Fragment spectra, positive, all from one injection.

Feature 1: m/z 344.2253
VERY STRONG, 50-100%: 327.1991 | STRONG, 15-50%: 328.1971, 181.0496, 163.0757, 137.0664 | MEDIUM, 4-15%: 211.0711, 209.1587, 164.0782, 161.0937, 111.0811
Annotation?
Tentative composition C14H34NO8+. A better scan would help confirm this. Estimated probability 0.83. Retention time: 2.3 min.
Peak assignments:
  111.0811 = C7H11O+
  163.0757 = C10H11O2+
  327.1991 = C14H31O8+ loss of NH3
  328.1971 = C13H30NO8+ loss of CH4

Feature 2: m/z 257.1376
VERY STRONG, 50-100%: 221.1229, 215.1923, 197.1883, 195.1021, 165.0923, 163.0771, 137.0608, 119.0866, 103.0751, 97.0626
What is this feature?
Tentative composition C13H21O5+. Retention time: 2.3 min.

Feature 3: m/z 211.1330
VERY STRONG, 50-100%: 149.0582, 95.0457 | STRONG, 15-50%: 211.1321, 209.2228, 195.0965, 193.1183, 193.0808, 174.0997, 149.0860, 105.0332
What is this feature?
Tentative composition C12H19O3+. Retention time: 2.3 min.

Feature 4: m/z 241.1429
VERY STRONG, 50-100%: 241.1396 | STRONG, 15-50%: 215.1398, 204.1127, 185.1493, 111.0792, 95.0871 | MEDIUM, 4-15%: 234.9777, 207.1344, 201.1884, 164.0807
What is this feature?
No formula scored well. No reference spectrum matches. Retention time: 2.3 min.

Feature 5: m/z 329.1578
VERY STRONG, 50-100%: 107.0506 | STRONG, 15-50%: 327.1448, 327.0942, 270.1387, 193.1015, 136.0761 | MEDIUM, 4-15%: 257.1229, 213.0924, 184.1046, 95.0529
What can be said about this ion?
The ion is C16H25O7+. A better scan would help confirm this. Retention time: 2.4 min.

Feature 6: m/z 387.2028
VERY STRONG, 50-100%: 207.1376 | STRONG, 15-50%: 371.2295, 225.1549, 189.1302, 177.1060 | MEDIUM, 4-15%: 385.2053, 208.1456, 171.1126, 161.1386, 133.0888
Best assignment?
The ion is C19H31O8+. A better scan would help confirm this. Much of the strong signal is not assigned to this ion. Retention time: 2.4 min.

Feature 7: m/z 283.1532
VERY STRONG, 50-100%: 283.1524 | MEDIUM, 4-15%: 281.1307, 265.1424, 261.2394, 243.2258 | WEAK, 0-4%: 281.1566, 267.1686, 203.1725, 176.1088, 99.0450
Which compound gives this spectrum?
Likely formula C15H22O5 ([M+H]+, ion C15H23O5+). Retention time: 2.4 min.

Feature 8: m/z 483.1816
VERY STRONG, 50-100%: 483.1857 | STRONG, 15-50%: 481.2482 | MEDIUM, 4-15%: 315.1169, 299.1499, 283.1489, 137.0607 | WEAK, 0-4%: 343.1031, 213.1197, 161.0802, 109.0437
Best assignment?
The ion is C21H32NaO11+. This ion alone may not settle the call. Retention time: 2.4 min.

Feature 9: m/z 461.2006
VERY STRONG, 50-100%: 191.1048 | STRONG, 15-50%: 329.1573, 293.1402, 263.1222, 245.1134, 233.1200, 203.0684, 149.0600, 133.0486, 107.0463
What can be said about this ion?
Likely formula C21H32O11 ([M+H]+, ion C21H33O11+). Much of the strong signal is not assigned to this ion. Retention time: 2.4 min.

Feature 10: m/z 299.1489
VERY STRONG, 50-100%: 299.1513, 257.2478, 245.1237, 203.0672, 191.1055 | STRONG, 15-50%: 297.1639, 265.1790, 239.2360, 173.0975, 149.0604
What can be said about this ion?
No formula scored well. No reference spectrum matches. Retention time: 2.4 min.

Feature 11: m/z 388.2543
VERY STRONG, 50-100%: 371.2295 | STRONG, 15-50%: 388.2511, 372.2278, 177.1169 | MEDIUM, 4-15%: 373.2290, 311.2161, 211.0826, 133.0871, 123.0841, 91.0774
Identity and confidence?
Likely Octaethylene glycol, OCCOCCOCCOCCOCCOCCOCCOCCO (C16H34O9, [M+NH4]+). Likely class: Organooxygen compounds. A better scan would help confirm this. Estimated probability 0.85. Retention time: 2.5 min.
Peak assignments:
  211.0826 = C7H15O7+
  371.2295 = C16H35O9+ loss of NH3
  388.2511 = C16H38NO9+ (precursor)
Ranked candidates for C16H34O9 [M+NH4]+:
  Octaethylene glycol, OCCOCCOCCOCCOCCOCCOCCOCCO: 0.85
  something else: 0.15

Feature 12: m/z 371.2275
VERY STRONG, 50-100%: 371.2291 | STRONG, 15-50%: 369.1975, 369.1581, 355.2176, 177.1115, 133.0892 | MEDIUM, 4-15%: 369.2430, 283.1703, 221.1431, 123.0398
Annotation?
The ion is C16H35O9+. Retention time: 2.5 min.

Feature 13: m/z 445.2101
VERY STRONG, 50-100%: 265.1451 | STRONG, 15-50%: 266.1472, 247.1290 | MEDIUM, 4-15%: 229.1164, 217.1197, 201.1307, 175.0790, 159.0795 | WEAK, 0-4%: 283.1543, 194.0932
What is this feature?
Likely formula C21H32O10 ([M+H]+, ion C21H33O10+). A better scan would help confirm this. Estimated probability 0.75. Retention time: 2.5 min.
Peak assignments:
  159.0795 = C11H11O+
  265.1451 = C15H21O4+
Ranked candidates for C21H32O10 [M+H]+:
  dihydrophaseic acid 4-O-glucoside, CC(C=CC1(O)C2(C)COC1(C)CC(OC1OC(CO)C(O)C(O)C1O)C2)=CC(=O)O: 0.34
  something else: 0.66

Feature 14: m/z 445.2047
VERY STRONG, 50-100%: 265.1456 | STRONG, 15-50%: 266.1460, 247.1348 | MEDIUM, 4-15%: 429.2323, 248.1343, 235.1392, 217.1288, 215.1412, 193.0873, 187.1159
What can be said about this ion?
The ion is C21H33O10+. A better scan would help confirm this. Retention time: 2.5 min.

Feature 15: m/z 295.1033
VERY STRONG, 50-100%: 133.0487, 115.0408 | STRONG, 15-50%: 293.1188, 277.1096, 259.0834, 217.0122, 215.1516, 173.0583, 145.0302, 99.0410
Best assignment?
Tentative composition C11H19O9+. A better scan would help confirm this. Much of the strong signal is not assigned to this ion. Retention time: 2.5 min.

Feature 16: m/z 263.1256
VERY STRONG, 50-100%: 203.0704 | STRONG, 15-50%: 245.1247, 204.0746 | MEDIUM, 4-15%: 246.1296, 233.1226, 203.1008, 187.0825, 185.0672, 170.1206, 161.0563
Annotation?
The ion is C15H19O4+. A better scan would help confirm this. Much of the strong signal is not assigned to this ion. Retention time: 2.5 min.

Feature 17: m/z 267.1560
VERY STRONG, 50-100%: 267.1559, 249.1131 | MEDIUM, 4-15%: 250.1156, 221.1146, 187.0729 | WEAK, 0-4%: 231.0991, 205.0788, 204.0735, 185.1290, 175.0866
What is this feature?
The ion is C13H24NaO4+. A better scan would help confirm this. Retention time: 2.6 min.

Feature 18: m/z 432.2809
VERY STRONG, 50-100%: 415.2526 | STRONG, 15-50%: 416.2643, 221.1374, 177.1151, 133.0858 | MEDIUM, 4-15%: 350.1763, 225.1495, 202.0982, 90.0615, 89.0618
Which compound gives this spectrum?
Losses from the precursor: NH3 to 415.2526. Candidate ion formulas, none certain: C22H39N3NaO4+ 0.11. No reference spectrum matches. Retention time: 2.6 min.

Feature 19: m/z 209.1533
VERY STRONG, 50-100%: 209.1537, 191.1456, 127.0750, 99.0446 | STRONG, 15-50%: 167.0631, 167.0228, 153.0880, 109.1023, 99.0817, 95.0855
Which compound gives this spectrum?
Likely formula C13H20O2 ([M+H]+, ion C13H21O2+). Retention time: 2.6 min.

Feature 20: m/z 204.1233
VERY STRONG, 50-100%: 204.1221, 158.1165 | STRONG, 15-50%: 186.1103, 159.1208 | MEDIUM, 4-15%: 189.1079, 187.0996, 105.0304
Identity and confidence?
The ion is C9H18NO4+. A better scan would help confirm this. Estimated probability 0.98. Retention time: 2.6 min.
Peak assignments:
  158.1165 = C8H16NO2+ loss of CH2O2
  204.1221 = C9H18NO4+ (precursor)

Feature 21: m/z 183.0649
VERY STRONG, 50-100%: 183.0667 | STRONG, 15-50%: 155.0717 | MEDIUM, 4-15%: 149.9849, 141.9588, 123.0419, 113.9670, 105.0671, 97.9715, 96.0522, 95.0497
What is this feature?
By mass alone: 95.0497 C6H7O+. No formula scored well. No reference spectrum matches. Retention time: 2.6 min.

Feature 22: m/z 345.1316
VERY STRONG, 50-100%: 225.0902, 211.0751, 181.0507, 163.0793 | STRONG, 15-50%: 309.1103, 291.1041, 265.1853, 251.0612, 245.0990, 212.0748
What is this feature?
Tentative composition C19H21O6+. Much of the strong signal is not assigned to this ion. Retention time: 2.6 min.

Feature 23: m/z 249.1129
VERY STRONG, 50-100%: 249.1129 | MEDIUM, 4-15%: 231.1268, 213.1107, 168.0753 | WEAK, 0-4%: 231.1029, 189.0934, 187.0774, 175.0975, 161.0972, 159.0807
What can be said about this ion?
Tentative composition C14H17O4+. Retention time: 2.6 min.

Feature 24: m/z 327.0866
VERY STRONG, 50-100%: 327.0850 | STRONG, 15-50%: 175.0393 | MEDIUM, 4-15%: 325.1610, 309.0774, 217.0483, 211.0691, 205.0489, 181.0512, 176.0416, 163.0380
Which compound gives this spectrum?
Tentative composition C18H15O6+. Estimated probability 0.82. Retention time: 2.6 min.
Peak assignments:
  163.0380 = C9H7O3+
  175.0393 = C10H7O3+
  205.0489 = C11H9O4+
  217.0483 = C12H9O4+
  309.0774 = C18H13O5+ loss of H2O
  327.0850 = C18H15O6+ (precursor)

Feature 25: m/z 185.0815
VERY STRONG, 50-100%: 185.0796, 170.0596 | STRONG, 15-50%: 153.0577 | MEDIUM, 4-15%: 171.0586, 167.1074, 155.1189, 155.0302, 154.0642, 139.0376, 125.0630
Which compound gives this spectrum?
The ion is C9H13O4+. A better scan would help confirm this. Retention time: 2.7 min.

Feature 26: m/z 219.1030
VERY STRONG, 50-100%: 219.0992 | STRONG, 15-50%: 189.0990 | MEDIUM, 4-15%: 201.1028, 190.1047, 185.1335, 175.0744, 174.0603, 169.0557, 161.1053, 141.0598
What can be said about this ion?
Tentative composition C13H15O3+. A better scan would help confirm this. Retention time: 2.7 min.

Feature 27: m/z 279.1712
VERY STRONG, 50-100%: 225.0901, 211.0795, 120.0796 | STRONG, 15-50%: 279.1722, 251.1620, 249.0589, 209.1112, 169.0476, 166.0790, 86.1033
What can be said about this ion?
The ion is C15H23N2O3+. A better scan would help confirm this. Much of the strong signal is not assigned to this ion. Retention time: 2.7 min.

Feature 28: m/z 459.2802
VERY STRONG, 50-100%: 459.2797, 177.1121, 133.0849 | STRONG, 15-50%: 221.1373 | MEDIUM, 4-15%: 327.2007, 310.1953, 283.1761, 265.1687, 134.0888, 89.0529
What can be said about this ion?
Likely decaethylene glycol, OCCOCCOCCOCCOCCOCCOCCOCCOCCOCCO (C20H42O11, [M+H]+). Likely class: Organooxygen compounds. Estimated probability 0.83. Retention time: 2.7 min.
Peak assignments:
  133.0849 = C6H13O3+
  177.1121 = C8H17O4+
  221.1373 = C10H21O5+
  283.1761 = C12H27O7+
  327.2007 = C14H31O8+
  459.2797 = C20H43O11+ (precursor)
Ranked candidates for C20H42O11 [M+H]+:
  decaethylene glycol, OCCOCCOCCOCCOCCOCCOCCOCCOCCOCCO: 0.83
  something else: 0.17

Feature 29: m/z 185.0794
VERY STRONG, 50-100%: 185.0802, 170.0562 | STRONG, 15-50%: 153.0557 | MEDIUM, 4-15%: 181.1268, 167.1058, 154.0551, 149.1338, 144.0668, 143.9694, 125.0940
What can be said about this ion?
Likely formula C9H12O4 ([M+H]+, ion C9H13O4+). Likely class: Phenols. A better scan would help confirm this. Estimated probability 0.91. Retention time: 2.7 min.
Peak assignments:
  153.0557 = C8H9O3+ loss of CH4O
  185.0802 = C9H13O4+ (precursor)

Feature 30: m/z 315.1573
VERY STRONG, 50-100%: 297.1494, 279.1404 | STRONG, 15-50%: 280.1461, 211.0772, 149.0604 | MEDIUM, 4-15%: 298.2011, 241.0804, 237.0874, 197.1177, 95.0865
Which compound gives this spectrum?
Tentative composition C19H23O4+. Retention time: 2.7 min.

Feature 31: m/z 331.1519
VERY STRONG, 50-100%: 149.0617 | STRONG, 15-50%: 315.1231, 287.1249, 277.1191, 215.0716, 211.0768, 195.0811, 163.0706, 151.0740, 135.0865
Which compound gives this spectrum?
The ion is C19H23O5+. A better scan would help confirm this. Much of the strong signal is not assigned to this ion. Retention time: 2.7 min.

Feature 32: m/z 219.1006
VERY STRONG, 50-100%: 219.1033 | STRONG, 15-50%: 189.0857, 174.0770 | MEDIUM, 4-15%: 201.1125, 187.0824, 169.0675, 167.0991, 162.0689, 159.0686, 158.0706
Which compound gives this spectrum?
No formula scored well. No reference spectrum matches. Retention time: 2.7 min.

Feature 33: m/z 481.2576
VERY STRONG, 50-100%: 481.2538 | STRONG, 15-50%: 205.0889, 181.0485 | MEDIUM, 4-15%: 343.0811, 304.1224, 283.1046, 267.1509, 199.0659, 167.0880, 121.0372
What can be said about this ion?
No formula scored well. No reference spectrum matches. Retention time: 2.7 min.

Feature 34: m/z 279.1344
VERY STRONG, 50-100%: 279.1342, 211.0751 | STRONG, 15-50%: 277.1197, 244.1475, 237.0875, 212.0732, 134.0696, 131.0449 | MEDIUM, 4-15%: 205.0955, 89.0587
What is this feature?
Losses from the precursor: C3H6 to 237.0875. By mass alone: 89.0587 C4H9O2+. Candidate ion formulas, none certain: C14H19N2O4+ 0.32. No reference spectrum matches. Retention time: 2.7 min.

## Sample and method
Organism or sample type: Homo sapiens
Instrument: maXis
Preparation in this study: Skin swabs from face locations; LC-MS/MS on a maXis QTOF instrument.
Time: day 1, 4 hours after first use
Treatment: Colgate facial cleanser
Material: facial skin swab
Study: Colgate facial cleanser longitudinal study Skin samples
Tags: Facial cleanser, skin, temporal
Repository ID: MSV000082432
